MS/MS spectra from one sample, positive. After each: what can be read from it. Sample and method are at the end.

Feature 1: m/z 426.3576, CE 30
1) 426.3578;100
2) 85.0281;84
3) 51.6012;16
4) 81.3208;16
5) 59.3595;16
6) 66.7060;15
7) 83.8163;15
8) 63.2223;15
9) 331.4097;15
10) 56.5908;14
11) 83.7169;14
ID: The ion is C25H48NO4+. This scan alone may not settle the call. The spectrum may be mixed. It comes off at 3.2 min.

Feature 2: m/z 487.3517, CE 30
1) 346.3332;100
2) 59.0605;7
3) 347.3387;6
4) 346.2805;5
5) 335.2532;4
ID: Losses from the precursor: C2H8NO4P to 346.3332. By mass alone: 59.0605 C2H7N2+. It comes off at 3.2 min.

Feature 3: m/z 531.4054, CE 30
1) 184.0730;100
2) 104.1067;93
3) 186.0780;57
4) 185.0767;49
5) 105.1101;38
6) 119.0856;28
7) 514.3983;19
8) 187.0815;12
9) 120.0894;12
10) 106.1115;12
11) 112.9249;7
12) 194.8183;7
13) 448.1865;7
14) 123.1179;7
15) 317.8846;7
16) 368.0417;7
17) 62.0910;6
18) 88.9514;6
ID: By mass alone: 119.0856 C9H11+, 104.1067 C5H14NO+. Often a marker: 104.1067 (choline); isomers are possible. It comes off at 3.2 min.

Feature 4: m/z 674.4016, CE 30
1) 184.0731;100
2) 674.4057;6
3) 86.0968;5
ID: Probably PS 28:3, C34H60NO10P, as [M+H]+. This scan alone may not settle the call. Confidence 0.77. It comes off at 3.2 min.
Fragment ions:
  86.0968 C5H12N+
  184.0731 C5H15NO4P+
  674.4057 C34H61NO10P+ precursor

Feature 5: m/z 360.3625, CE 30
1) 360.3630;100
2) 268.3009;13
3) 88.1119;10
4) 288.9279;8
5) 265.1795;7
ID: Best ion formula, uncertain: C25H46N+. The spectrum may be mixed. It comes off at 3.2 min.

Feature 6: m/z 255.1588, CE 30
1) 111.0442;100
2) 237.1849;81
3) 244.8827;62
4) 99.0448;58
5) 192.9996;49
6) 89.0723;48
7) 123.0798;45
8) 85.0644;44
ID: Best ion formula, uncertain: C14H23O4+. This scan alone may not settle the call. Confidence 0.87. The spectrum may be mixed. It comes off at 3.3 min.
Fragment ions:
  85.0644 C5H9O+
  99.0448 C5H7O2+
  111.0442 C6H7O2+
  123.0798 C8H11O+

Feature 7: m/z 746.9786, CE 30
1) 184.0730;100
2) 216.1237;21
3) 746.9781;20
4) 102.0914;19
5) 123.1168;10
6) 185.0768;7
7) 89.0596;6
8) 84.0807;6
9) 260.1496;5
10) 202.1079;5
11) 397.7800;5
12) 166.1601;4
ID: By mass alone: 123.1168 C9H15+, 102.0914 C5H12NO+, 89.0596 C4H9O2+, 84.0807 C5H10N+. The spectrum may be mixed. It comes off at 3.3 min.

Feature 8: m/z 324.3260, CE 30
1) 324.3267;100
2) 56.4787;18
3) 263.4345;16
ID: The ion is C21H42NO+. This scan alone may not settle the call. The spectrum may be mixed. It comes off at 3.3 min.

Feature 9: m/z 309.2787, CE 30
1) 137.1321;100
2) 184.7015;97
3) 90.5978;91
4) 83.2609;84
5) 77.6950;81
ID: The ion is C20H37O2+. This scan alone may not settle the call. Much of the strong signal is not assigned to this ion. The spectrum may be mixed. It comes off at 3.3 min.

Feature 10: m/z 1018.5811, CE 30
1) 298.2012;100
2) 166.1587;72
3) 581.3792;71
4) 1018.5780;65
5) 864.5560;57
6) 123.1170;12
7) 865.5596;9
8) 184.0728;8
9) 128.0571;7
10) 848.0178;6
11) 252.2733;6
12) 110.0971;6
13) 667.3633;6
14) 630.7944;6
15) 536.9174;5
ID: By mass alone: 166.1587 C11H20N+, 123.1170 C9H15+. It comes off at 3.3 min.

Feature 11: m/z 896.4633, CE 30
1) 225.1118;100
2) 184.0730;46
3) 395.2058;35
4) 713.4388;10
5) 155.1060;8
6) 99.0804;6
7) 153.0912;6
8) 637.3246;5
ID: By mass alone: 155.1060 C9H15O2+, 153.0912 C9H13O2+, 99.0804 C6H11O+. It comes off at 3.3 min.

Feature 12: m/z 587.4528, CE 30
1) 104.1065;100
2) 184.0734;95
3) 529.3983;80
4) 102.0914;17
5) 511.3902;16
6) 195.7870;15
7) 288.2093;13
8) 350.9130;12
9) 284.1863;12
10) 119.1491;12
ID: By mass alone: 104.1065 C5H14NO+, 102.0914 C5H12NO+. Often a marker: 104.1065 (choline); isomers are possible. It comes off at 3.3 min.

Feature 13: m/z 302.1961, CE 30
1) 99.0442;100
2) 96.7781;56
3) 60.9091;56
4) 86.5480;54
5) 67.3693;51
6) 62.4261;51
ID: Best ion formula, uncertain: C15H28NO5+. This scan alone may not settle the call. Much of the strong signal is not assigned to this ion. It comes off at 3.3 min.

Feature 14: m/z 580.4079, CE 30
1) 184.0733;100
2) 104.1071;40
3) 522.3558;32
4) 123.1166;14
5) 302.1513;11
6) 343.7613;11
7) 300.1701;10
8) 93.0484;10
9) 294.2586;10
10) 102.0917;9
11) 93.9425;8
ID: Best ion formula, uncertain: C28H59N3O7P+. This scan alone may not settle the call. Confidence 0.72. It comes off at 3.3 min.
Fragment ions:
  102.0917 C5H12NO+
  104.1071 C5H14NO+
  123.1166 C9H15+
  184.0733 C5H15NO4P+
  300.1701 C17H22N3O2+
  302.1513 C14H25NO4P+
  522.3558 C26H53NO7P+ (C2H6N2 lost)

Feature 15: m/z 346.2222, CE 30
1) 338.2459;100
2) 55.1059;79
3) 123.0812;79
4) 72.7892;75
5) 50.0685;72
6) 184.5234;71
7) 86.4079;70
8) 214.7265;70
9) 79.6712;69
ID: The ion is C17H32NO6+. This scan alone may not settle the call. Much of the strong signal is not assigned to this ion. It comes off at 3.3 min.

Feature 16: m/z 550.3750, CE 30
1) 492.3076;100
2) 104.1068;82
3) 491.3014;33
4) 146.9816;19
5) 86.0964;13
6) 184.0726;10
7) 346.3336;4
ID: Losses from the precursor: C3H9N to 491.3014. By mass alone: 104.1068 C5H14NO+, 86.0964 C5H12N+. Often a marker: 104.1068 (choline); isomers are possible. It comes off at 3.3 min.

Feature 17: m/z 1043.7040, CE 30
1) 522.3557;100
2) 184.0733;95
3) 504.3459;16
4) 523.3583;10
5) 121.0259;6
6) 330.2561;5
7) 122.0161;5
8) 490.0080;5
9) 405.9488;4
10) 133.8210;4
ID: The ion is C52H105N2O14P2+. Confidence 0.90. It comes off at 3.3 min.
Fragment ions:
  184.0733 C5H15NO4P+
  504.3459 C33H46NO3+

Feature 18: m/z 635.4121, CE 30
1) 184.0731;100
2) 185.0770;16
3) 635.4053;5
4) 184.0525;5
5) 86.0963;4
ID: Tentatively the lipid PS 26:0 (C32H62NO10P, [M+H-H2O]+). The selected precursor is its M+1 isotope peak. Confidence 0.66. It comes off at 3.3 min.

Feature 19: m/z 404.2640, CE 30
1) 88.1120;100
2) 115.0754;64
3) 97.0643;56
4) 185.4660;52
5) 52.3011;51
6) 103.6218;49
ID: Best ion formula, uncertain: C20H38NO7+. This scan alone may not settle the call. Confidence 0.83. It comes off at 3.3 min.
Fragment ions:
  88.1120 C5H14N+
  97.0643 C6H9O+
  115.0754 C6H11O2+

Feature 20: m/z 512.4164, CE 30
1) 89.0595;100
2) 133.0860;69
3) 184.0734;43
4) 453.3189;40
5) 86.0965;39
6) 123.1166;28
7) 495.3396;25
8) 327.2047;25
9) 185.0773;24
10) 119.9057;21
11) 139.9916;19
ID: By mass alone: 133.0860 C6H13O3+, 123.1166 C9H15+, 89.0595 C4H9O2+, 86.0965 C5H12N+. Often a marker: 133.0860 (polyethylene glycol unit), 89.0595 (polyethylene glycol unit); isomers are possible. It comes off at 3.3 min.

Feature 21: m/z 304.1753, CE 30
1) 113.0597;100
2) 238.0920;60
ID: Best ion formula, uncertain: C14H26NO6+. This scan alone may not settle the call. Confidence 0.69. It comes off at 3.3 min.
Fragment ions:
  113.0597 C6H9O2+

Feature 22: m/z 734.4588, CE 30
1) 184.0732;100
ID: Best ion formula, uncertain: C37H69NO11P+. Confidence 0.58. It comes off at 3.3 min.
Fragment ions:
  184.0732 C5H15NO4P+

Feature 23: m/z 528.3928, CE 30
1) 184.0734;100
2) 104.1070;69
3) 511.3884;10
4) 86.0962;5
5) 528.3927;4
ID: By mass alone: 104.1070 C5H14NO+, 86.0962 C5H12N+. Often a marker: 104.1070 (choline); isomers are possible. It comes off at 3.3 min.

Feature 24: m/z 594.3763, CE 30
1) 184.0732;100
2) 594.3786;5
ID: Tentatively the lipid PC 21:1;O (C29H56NO9P, [M+H]+). Confidence 0.54. It comes off at 3.3 min.
Fragment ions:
  184.0732 C5H15NO4P+
  594.3786 C29H57NO9P+ precursor

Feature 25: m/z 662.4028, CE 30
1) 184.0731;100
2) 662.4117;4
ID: Likely formula C33H60NO10P ([M+H]+, ion C33H61NO10P+). Confidence 0.89. It comes off at 3.3 min.
Fragment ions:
  184.0731 C5H15NO4P+

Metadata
Species: Caenorhabditis elegans
Mass spectrometer: Thermo Orbitrap ID-X Tribrid
Study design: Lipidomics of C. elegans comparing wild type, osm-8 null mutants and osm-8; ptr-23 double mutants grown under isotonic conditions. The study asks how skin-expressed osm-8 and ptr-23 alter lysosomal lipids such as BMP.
Material: whole worms (day 1 adults)
Time: day 1 adult
Genotype: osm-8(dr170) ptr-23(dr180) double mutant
Method: positive mode lipidomics, C18
Medium: NGM plates with OP50, 51 mM NaCl
Data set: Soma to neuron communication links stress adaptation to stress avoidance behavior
